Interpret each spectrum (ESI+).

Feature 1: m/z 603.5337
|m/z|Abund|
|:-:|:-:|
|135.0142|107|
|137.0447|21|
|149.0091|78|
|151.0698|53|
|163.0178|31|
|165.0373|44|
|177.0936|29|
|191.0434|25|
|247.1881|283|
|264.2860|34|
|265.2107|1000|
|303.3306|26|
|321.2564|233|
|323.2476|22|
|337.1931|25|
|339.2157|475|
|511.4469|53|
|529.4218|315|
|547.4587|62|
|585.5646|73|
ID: Ion formula probably C39H71O4+. Much of the strong signal is not assigned to this ion. Observed at 1401 s.

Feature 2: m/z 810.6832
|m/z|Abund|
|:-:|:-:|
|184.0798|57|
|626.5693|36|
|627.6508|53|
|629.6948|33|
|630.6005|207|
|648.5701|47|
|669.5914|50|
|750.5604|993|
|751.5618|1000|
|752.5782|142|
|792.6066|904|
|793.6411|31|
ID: Ion formula probably C48H92NO8+. This scan alone may not settle the call. Much of the strong signal is not assigned to this ion. Observed at 1414 s.

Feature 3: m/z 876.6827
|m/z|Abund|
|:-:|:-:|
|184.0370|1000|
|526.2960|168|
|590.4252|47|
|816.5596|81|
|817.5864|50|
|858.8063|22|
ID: Probably PC O-44:6, C52H94NO7P, as [M+H]+. This scan alone may not settle the call. Estimated probability 0.71. Observed at 1421 s.
Fragment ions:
184.0370 C4H11NO5P+

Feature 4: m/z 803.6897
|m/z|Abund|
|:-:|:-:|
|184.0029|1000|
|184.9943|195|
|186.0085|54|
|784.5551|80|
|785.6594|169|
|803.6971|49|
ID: Ion formula probably C46H94N2O6P+. The selected precursor is its M+2 isotope peak. Observed at 1434 s.

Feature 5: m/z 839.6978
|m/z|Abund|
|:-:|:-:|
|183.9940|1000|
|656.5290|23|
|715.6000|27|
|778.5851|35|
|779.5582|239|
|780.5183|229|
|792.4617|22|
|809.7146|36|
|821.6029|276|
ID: Likely formula C49H95N2O6P ([M+H]+, ion C49H96N2O6P+). This scan alone may not settle the call. Estimated probability 0.85. Observed at 1399 s.

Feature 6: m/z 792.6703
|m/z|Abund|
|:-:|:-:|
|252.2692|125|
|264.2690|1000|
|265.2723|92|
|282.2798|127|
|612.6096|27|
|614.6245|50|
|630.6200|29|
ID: Probably HexCer 42:2;O2, C48H91NO8, as [M+H-H2O]+. Estimated probability 0.82. Observed at 1406 s.
Fragment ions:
252.2692 C17H34N+
264.2690 C18H34N+
282.2798 C18H36NO+
614.6245 C42H80NO+

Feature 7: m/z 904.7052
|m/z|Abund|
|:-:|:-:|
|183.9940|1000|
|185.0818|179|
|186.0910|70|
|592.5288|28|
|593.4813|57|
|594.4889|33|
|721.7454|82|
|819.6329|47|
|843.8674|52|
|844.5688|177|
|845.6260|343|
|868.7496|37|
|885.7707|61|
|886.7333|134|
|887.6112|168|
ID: Tentatively the lipid PC O-46:7 (C54H96NO7P, [M+H]+). The selected precursor is its M+2 isotope peak. Estimated probability 0.59. Observed at 1419 s.

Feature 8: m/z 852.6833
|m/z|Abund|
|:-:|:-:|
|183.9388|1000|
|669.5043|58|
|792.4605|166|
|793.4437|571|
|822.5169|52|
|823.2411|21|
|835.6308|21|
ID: Ion formula probably C50H95NO7P+. This scan alone may not settle the call. Much of the strong signal is not assigned to this ion. Observed at 1401 s.

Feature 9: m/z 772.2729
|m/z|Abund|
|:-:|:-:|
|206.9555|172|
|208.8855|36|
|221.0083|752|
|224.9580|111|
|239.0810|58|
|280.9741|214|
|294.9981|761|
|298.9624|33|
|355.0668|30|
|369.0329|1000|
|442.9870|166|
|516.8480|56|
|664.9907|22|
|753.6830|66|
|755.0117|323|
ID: Likely siloxane background ion. This scan alone may not settle the call. Estimated probability 0.93. Observed at 1429 s.

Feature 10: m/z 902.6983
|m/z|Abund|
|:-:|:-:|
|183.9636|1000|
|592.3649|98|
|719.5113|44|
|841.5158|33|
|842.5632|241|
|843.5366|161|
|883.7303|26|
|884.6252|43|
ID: Probably PC O-46:7, C54H96NO7P, as [M+H]+. This scan alone may not settle the call. Estimated probability 0.75. Observed at 1416 s.
Fragment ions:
183.9636 C2H3NO7P+

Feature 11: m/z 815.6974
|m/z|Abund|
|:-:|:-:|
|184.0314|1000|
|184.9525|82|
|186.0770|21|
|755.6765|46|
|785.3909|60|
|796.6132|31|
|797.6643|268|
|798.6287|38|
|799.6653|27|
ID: Ion formula probably C47H96N2O6P+. Estimated probability 0.56. Observed at 1427 s.
Fragment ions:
755.6765 C45H92N2O4P+

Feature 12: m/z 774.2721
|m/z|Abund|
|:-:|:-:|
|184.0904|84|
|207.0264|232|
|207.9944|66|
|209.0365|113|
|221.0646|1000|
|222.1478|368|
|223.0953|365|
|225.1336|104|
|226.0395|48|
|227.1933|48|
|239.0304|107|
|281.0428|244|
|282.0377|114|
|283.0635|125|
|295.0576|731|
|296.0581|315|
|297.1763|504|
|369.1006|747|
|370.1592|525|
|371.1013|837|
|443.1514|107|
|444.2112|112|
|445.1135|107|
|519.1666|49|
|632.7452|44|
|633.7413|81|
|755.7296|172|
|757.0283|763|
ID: Likely siloxane background ion. This scan alone may not settle the call. Estimated probability 0.93. Observed at 1429 s.

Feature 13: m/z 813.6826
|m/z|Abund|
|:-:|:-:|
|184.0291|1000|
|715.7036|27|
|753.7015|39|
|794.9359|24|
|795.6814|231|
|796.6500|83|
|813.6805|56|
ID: Likely formula C47H93N2O6P ([M+H]+, ion C47H94N2O6P+). This scan alone may not settle the call. Estimated probability 0.79. Observed at 1435 s.
Fragment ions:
184.0291 C8H9O3P+•
813.6805 precursor

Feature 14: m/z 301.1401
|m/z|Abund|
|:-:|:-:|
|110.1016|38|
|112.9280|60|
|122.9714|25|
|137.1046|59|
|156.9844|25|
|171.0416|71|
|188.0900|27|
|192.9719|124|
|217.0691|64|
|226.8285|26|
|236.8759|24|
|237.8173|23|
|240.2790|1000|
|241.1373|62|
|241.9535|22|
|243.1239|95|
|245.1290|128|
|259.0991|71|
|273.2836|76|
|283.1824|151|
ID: Composition C16H22NaO4+; not identified further. Another ion of the same compound would help confirm this. Observed at 1433 s.

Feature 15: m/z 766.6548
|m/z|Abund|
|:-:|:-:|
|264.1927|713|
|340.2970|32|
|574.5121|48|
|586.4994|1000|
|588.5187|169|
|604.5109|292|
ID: Composition C46H88NO7+; not identified further. This scan alone may not settle the call. Observed at 1410 s.

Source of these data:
Organism: Homo sapiens
MS platform: LTQ Velos ETD
Clinical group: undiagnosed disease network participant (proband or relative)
Method: LC-MS/MS lipidomics positive mode
Material: blood plasma
Project: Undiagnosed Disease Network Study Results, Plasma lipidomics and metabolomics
